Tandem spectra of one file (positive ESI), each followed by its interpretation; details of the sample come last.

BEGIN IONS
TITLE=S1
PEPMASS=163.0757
105.035 56 C7H5O+ loss of C3H6O
106.039 9
107.049 69 C7H7O+ loss of C3H4O
108.054 10
135.048 8
135.082 77
136.089 8
163.078 100
END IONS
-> The ion is C10H11O2+. This scan alone may not settle the call. (p = 0.97). RT = 248 s

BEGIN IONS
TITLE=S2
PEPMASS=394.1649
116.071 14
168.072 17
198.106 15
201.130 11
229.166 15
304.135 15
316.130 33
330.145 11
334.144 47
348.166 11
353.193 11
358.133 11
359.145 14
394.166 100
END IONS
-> Neutral losses: C2H4O2 to 334.144. By mass alone: 116.071 C5H10NO2+. RT = 253 s

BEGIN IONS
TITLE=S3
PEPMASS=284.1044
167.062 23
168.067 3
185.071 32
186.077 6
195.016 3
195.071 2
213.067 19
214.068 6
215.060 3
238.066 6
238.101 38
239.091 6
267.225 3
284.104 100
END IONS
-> Best ion formula, uncertain: C15H14N3O3+. This scan alone may not settle the call. RT = 256 s

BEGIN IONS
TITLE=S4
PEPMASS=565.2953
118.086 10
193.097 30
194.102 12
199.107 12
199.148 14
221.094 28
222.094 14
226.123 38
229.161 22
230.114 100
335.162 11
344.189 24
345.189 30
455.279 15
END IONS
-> By mass alone: 118.086 C5H12NO2+. RT = 256 s

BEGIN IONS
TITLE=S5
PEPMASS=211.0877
167.063 1
169.077 5 C11H9N2+ loss of C2H2O
183.152 1
192.070 1
193.075 5 C13H9N2+ loss of H2O
194.081 1
211.087 100 C13H11N2O+ (precursor)
END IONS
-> [M+H]+ of C13H10N2O, probably 1-acetyl beta carboline, CC(=O)c1nccc2c1[nH]c1ccccc12. (p = 0.72). RT = 258 s.
Chance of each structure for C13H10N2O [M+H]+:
- 1-acetyl beta carboline, CC(=O)c1nccc2c1[nH]c1ccccc12, p=0.72
- 1-(3H-benzo[e]benzimidazol-2-yl)ethanone, CC(=O)c1nc2c(ccc3ccccc32)[nH]1, p=0.05
- something else, p=0.23

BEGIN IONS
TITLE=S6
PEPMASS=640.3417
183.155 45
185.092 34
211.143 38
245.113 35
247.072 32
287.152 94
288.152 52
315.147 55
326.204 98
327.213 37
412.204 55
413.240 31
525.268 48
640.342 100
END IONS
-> No confident match or formula. RT = 263 s

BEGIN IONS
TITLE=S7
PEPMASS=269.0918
95.083 13
155.072 41
168.045 35 C11H6NO+
183.091 23 C12H11N2+ loss of C3H2O3
196.056 16
199.041 5
205.071 24
209.188 22
211.127 16
211.148 21
224.080 16
224.153 12
241.099 100 C14H13N2O2+ loss of CO
269.089 61 C15H13N2O3+ (precursor)
END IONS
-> C15H13N2O3+; most likely C15H12N2O3 as [M+H]+. No structure assigned. This scan alone may not settle the call. (p = 0.74). RT = 271 s

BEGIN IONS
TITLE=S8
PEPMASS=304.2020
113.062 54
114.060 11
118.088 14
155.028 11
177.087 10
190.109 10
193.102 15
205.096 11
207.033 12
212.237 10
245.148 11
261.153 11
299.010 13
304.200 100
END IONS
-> Best ion formula, uncertain: C17H26N3O2+. This scan alone may not settle the call. RT = 277 s

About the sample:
Source: Staphylococcus hominis
Instrument: maXis
Sample: material: bacterial culture supernatant extract; extract: methanol; setting: healthy human skin isolate; medium: Tryptic Soy Broth
Study: Staphylococcus healthy skin isolates
Accession: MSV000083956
